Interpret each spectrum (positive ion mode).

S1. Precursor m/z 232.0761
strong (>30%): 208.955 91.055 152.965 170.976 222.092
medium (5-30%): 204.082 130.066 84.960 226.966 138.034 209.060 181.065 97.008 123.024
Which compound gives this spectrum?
Mass differences fit CO to 204.082. Fragments with one fitting formula: 91.055 C7H7+. Often a marker: 91.055 (benzyl or tropylium); isomers are possible. tR 5.3 min. Energy setting: 55.

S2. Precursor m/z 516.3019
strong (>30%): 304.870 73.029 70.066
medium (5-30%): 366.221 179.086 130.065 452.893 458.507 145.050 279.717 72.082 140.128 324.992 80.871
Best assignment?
Fragments with one fitting formula: 130.065 C9H8N+, 73.029 C3H5O2+, 72.082 C4H10N+, 70.066 C4H8N+. Often a marker: 130.065 (indole methylene), 70.066 (proline immonium); isomers are possible. tR 5.2 min. Energy setting: 55.

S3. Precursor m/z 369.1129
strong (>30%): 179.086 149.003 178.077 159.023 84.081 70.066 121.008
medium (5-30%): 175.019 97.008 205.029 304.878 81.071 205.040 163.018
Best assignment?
Fragments with one fitting formula: 84.081 C5H10N+, 81.071 C6H9+, 70.066 C4H8N+. Often a marker: 84.081 (lysine or pipecolate immonium), 70.066 (proline immonium); isomers are possible. tR 5.2 min. Energy setting: 55.

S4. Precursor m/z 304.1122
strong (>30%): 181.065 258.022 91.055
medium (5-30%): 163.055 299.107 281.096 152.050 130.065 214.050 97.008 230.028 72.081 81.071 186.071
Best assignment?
Fragments with one fitting formula: 130.065 C9H8N+, 91.055 C7H7+, 81.071 C6H9+, 72.081 C4H10N+. Often a marker: 91.055 (benzyl or tropylium); isomers are possible. The spectrum may be mixed. tR 5.3 min. Energy setting: 55.

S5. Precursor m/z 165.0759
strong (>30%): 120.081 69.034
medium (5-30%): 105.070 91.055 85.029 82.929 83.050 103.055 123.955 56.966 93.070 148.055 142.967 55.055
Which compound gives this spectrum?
No confident match or formula. tR 5.3 min. Energy setting: 55.

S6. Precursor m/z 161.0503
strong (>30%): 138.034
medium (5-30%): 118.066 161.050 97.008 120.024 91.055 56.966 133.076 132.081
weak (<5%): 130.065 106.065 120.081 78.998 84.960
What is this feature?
No annotation. tR 5.0 min. Energy setting: 55.

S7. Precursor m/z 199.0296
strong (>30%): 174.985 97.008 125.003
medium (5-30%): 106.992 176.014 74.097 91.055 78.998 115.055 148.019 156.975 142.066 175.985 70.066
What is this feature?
No annotation. tR 5.4 min. Energy setting: 55.

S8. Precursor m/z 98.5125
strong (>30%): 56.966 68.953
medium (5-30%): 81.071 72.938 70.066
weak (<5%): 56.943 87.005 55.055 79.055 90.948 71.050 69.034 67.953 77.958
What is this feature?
No confident match or formula. The spectrum may be mixed. tR 5.0 min. Energy setting: 55.

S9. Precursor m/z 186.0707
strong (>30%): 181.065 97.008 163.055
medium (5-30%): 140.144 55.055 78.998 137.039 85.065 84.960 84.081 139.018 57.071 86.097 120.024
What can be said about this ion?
Fragments with one fitting formula: 86.097 C5H12N+, 85.065 C5H9O+, 84.081 C5H10N+. tR 5.1 min. Energy setting: 55.

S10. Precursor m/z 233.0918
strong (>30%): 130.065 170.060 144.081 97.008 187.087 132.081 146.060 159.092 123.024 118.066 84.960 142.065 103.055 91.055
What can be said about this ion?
Best ion formula, uncertain: C12H13N2O3+. Confidence 0.59. tR 4.9 min. Energy setting: 55.
Possible structures for C12H12N2O3 [M+H]+ (probability): 0.14 O=CNC(Cc1c[nH]c2ccccc12)C(=O)O | 0.86 none of these
Peaks: m/z 187.087 C11H11N2O+ loss of CH2O2 | m/z 170.060 C11H8NO+ loss of CH5NO2 | m/z 159.092 C10H11N2+ loss of C2H2O3 | m/z 146.060 C9H8NO+ loss of C3H5NO2 | m/z 144.081 C10H10N+ loss of C2H3NO3 | m/z 142.065 C10H8N+ loss of C2H5NO3 | m/z 132.081 C9H10N+ | m/z 130.065 C9H8N+ | m/z 118.066 C8H8N+ | m/z 103.055 C8H7+ | m/z 91.055 C7H7+

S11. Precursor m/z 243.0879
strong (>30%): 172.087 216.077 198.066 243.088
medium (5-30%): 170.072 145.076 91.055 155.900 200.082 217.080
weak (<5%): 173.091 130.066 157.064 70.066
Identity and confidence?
Likely lumichrome, Cc1cc2nc3[nH]c(=O)[nH]c(=O)c3nc2cc1C (C12H10N4O2, [M+H]+). Class: Pteridines and derivatives. Confidence 0.87. tR 5.4 min. Energy setting: 55.
Possible structures for C12H10N4O2 [M+H]+ (probability): 0.87 lumichrome, Cc1cc2nc3[nH]c(=O)[nH]c(=O)c3nc2cc1C | 0.13 none of these
Peaks: m/z 243.088 C12H11N4O2+ precursor | m/z 216.077 C11H10N3O2+ loss of HCN | m/z 200.082 C11H10N3O+ loss of HNCO | m/z 198.066 C11H8N3O+ loss of CH3NO | m/z 172.087 C10H10N3+ loss of C2HNO2 | m/z 170.072 C10H8N3+ loss of C2H3NO2 | m/z 145.076 C9H9N2+ loss of C3H2N2O2 | m/z 130.066 C9H8N+ | m/z 91.055 C7H7+

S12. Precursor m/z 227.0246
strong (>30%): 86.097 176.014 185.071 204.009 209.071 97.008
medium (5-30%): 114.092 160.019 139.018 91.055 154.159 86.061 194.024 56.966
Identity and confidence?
Unassigned. The spectrum may be mixed. tR 5.4 min. Energy setting: 55.

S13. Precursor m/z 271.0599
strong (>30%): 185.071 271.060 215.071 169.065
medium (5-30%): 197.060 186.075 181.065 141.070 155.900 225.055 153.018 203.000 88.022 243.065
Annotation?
Ion formula C15H11O5+; adduct and structure open. Confidence 1.00. tR 5.3 min. Energy setting: 55.
Peaks: m/z 271.060 C15H11O5+ precursor | m/z 243.065 C14H11O4+ loss of CO | m/z 225.055 C14H9O3+ loss of CH2O2 | m/z 215.071 C13H11O3+ loss of C2O2 | m/z 197.060 C13H9O2+ loss of C2H2O3 | m/z 181.065 C13H9O+ loss of C2H2O4 | m/z 169.065 C12H9O+ | m/z 153.018 C7H5O4+ | m/z 141.070 C11H9+

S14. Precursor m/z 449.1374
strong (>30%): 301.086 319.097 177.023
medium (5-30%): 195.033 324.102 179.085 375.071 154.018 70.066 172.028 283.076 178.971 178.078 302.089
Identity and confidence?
Fragments with one fitting formula: 70.066 C4H8N+. Formula candidates: C21H25N2O7S+ (85% of fragment height). tR 4.9 min. Energy setting: 55.

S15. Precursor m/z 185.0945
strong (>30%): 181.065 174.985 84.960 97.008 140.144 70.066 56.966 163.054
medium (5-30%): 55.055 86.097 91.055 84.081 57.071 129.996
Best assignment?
Fragments with one fitting formula: 91.055 C7H7+, 86.097 C5H12N+, 84.081 C5H10N+, 70.066 C4H8N+. Often a marker: 91.055 (benzyl or tropylium), 86.097 (leucine or isoleucine immonium), 84.081 (lysine or pipecolate immonium); isomers are possible. The spectrum may be mixed. tR 4.9 min. Energy setting: 55.

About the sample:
Source: Bacteroides fragilis
Instrument: Thermo Q-Exactive HF
Preparation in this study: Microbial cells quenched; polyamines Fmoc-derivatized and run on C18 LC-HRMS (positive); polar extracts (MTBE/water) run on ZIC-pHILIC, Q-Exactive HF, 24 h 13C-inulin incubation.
Strain: ATCC 25285
Method: Fmoc-derivatization-LC-HRMS
Material: microbial cells
Treatment: 13C-labelled inulin tracer
Time: 24 h
Study: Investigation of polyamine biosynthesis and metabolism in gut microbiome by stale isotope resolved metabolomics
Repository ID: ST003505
